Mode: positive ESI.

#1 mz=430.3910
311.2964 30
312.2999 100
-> Tentative composition C25H52NO4+. Observed at 11.0 min.

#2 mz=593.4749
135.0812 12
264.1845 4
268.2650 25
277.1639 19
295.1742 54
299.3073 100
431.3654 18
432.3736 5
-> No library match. Candidate ion formulas, none certain: C35H65N2O3S+ (score 0.45, explains 100%). By mass alone: 135.0812 C9H11O+. Observed at 11.0 min.

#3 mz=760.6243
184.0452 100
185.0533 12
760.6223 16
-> Tentatively the lipid PA O-40:2 (C43H83O7P, [M+NH4]+). Observed at 22.4 min.

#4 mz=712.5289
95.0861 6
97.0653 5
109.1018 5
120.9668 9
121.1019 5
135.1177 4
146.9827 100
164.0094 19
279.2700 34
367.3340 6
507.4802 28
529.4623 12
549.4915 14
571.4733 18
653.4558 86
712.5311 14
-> Probably PC O-30:1, C38H76NO7P, as [M+Na]+. Observed at 19.5 min.
Peak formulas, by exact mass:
  95.0861 = C7H11+
  97.0653 = C6H9O+
  109.1018 = C8H13+
  121.1019 = C9H13+
  135.1177 = C10H15+
  146.9827 = C2H5NaO4P+
  164.0094 = C2H8NNaO4P+
  279.2700 = C19H35O+
  507.4802 = C33H63O3+
  529.4623 = C33H62NaO3+
  549.4915 = C35H65O4+
  653.4558 = C35H67NaO7P+ loss of C3H9N
  712.5311 = C38H76NNaO7P+ precursor

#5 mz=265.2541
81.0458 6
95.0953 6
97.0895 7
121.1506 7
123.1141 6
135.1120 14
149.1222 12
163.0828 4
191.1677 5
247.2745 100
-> Composition C18H33O+; not identified further. A better scan would help confirm this. Much of the strong signal is not assigned to this ion. Observed at 10.9 min.

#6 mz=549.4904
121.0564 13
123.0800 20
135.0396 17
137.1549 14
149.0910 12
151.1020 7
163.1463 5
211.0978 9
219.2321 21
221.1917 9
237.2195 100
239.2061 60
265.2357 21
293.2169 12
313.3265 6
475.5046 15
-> Composition C35H65O4+; not identified further. A better scan would help confirm this. Much of the strong signal is not assigned to this ion. Observed at 19.1 min.

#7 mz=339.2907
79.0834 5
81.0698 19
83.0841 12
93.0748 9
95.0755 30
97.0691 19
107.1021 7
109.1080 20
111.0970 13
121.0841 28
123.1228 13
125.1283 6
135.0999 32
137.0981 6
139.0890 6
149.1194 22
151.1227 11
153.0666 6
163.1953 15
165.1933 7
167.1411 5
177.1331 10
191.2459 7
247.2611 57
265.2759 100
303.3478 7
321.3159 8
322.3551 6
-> Composition C21H39O3+; not identified further. A better scan would help confirm this. Much of the strong signal is not assigned to this ion. Observed at 22.0 min.

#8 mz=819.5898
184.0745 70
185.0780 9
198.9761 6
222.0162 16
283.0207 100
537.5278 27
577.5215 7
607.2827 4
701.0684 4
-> Tentative composition C43H84N2O10P+. This ion alone may not settle the call. Observed at 17.8 min.

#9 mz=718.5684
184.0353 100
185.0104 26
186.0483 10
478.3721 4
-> Tentative composition C40H79NO7P+. What was isolated is the M+2 isotope of that ion. Observed at 19.7 min.

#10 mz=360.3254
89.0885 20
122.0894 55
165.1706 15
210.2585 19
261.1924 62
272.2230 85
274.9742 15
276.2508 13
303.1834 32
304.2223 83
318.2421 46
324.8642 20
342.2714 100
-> Tentative composition C22H43NNaO+. This ion alone may not settle the call. Observed at 12.7 min.

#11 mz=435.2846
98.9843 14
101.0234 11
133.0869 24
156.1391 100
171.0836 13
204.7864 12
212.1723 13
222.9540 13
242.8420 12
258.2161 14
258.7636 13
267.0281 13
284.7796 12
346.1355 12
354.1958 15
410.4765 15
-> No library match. Formula: undetermined. By mass alone: 156.1391 C9H18NO+, 133.0869 C6H13O3+, 101.0234 C4H5O3+. Commonly read as 133.0869 (polyethylene glycol unit), though other structures fit. Observed at 8.9 min.

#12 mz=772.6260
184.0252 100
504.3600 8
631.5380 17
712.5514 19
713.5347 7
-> Tentative composition C44H87NO7P+. Observed at 22.9 min.

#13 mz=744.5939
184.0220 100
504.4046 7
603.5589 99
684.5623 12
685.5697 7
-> Composition C42H83NO7P+; not identified further. A better scan would help confirm this. Observed at 21.8 min.

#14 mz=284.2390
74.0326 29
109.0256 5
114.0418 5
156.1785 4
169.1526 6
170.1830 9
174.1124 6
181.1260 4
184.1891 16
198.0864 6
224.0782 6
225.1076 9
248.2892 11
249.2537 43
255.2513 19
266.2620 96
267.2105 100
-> Tentative composition C20H30N+. A better scan would help confirm this. Much of the strong signal is not assigned to this ion. Observed at 10.3 min.

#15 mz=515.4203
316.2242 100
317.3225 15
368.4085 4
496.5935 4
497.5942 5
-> Tentative composition C30H56N2NaO3+. This ion alone may not settle the call. Observed at 12.3 min.

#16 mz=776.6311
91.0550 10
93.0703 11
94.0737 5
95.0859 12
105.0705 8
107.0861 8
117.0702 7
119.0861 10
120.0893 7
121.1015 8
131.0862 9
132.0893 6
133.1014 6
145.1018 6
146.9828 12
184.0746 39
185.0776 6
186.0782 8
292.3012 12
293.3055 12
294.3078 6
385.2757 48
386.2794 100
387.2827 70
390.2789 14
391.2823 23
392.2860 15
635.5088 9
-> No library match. Formula: undetermined. By mass alone: 145.1018 C11H13+, 133.1014 C10H13+, 131.0862 C10H11+, 121.1015 C9H13+, 119.0861 C9H11+, 117.0702 C9H9+, 107.0861 C8H11+, 105.0705 C8H9+, 95.0859 C7H11+, 93.0703 C7H9+, 91.0550 C7H7+. Observed at 20.1 min.

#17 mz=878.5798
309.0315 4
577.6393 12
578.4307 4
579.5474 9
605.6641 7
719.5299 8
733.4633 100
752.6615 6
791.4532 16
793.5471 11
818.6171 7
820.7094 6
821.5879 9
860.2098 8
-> Tentative composition C45H85NO13P+. Observed at 16.7 min.

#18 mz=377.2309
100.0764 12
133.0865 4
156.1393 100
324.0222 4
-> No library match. Formula: undetermined. By mass alone: 156.1393 C9H18NO+, 100.0764 C5H10NO+. Observed at 9.1 min.

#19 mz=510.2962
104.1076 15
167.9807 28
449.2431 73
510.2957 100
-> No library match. Candidate ion formulas, none certain: C27H41N3NaO5+ (score 0.14, explains 96%). By mass alone: 104.1076 C5H14NO+. Commonly read as 104.1076 (choline), though other structures fit. Observed at 10.4 min.

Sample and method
Source: Homo sapiens
Acquired on: LTQ Orbitrap Velos
Time: 48 h
Material: cells
Strain: HEK293T
Project: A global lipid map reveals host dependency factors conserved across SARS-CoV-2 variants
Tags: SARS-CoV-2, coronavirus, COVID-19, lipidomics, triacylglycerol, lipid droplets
